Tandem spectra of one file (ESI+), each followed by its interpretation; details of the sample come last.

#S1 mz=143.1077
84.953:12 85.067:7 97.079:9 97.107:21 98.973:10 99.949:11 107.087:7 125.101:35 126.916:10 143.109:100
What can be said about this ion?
Losses from the precursor: 2 H2O to 107.087. Retention 90 s.

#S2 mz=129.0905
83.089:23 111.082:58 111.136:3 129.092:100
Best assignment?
Ion C7H13O2+, likely [M+H]+ of C7H12O2; structure open. Retention 128 s.

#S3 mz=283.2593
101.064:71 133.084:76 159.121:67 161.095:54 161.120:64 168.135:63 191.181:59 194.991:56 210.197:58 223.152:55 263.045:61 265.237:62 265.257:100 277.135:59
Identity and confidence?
Tentative composition C18H35O2+. A better scan would help confirm this. Much of the strong signal is not assigned to this ion. Retention 128 s.

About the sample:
Source given for the study: environmental samples
MS platform: maXis
Sample: treatment: cadaver decomposition; setting: semi-arid steppe facility; method: reverse phase C18, positive ESI, maXis II; material: soil swab near human cadaver
Title: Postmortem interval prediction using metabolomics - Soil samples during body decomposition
